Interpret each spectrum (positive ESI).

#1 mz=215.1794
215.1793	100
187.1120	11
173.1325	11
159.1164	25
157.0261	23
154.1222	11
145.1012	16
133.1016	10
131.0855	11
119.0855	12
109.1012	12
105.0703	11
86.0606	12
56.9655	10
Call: Neutral losses: C3H6 to 173.1325, C4H8 to 159.1164. Fragments with one fitting formula: 173.1325 C13H17+, 145.1012 C11H13+, 133.1016 C10H13+, 131.0855 C10H11+, 119.0855 C9H11+, 109.1012 C8H13+, 105.0703 C8H9+. Formula: undetermined. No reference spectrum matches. Eluted at 179 s.

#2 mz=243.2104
243.2106	99	precursor
225.1635	11
197.1326	100
173.1322	14	C13H17+ (C5H10 lost)
161.1322	11	C12H17+ (C6H10 lost)
159.1169	15	C12H15+ (C6H12 lost)
149.1324	23	C11H17+ (C7H10 lost)
147.1167	41	C11H15+ (C7H12 lost)
133.1011	13	C10H13+ (C8H14 lost)
119.0860	11	C9H11+ (C9H16 lost)
109.1014	12	C8H13+ (C10H14 lost)
105.0702	17	C8H9+ (C10H18 lost)
95.0859	33	C7H11+ (C11H16 lost)
81.0704	13	C6H9+ (C12H18 lost)
Call: Ion formula probably C18H27+. Eluted at 217 s.

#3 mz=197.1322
197.1325	100	precursor
182.1089	12	C14H14+•
169.1008	18	C13H13+ (C2H4 lost)
168.0934	6	C13H12+•
163.0694	5
155.0853	17	C12H11+ (C3H6 lost)
153.0559	4
152.0527	7
151.1116	4
134.0965	4
119.0862	5	C9H11+ (C6H6 lost)
91.0545	6	C7H7+ (C8H10 lost)
81.0701	6	C6H9+ (C9H8 lost)
56.9656	9
Call: Ion formula probably C15H17+. Possibly formed in the source. Eluted at 230 s.

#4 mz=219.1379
219.1381	17	precursor
173.1329	22	C13H17+ (CH2O2 lost)
159.1165	13	C12H15+ (C2H4O2 lost)
150.8177	6
146.1043	7
145.1011	100	C11H13+ (C3H6O2 lost)
119.0859	6	C9H11+ (C5H8O2 lost)
117.0701	9	C9H9+ (C5H10O2 lost)
79.0013	5
Call: Ion C14H19O2+, likely [M+H]+ of C14H18O2; structure open. Eluted at 335 s.
Structure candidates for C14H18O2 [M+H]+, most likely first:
11beta,13-dihydrocostunolide, CC1=C2C(=CCC1)CCC1C(C)C(=O)OC21 25%
other 75%

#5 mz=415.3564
415.3600	9	precursor
401.9362	5
292.8004	7
258.7880	6
175.1105	7
165.0903	7	C10H13O2+
136.0838	5
135.0803	100	C9H11O+
123.1168	6	C9H15+
119.0856	7	C9H11+
95.0863	5	C7H11+
81.0705	11	C6H9+
71.0254	4
57.0709	4	C4H9+
Call: Ion formula probably C28H47O2+. The call may need more than this one scan. Eluted at 399 s.

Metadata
Species: Rattus norvegicus
Mass spectrometer: Q Exactive
This injection: strain: Sprague Dawley; material: feces; time: time point 2; extract: methanol-water methanol-water (1:1); method: C18 reverse phase, positive mode, Q Exactive; treatment: prebiotic diet (GOS and polydextrose); latitude and longitude as deposited: 42.06 N, 87.67 W
Dataset: ONR Primary - Stool and Plasma
Tags: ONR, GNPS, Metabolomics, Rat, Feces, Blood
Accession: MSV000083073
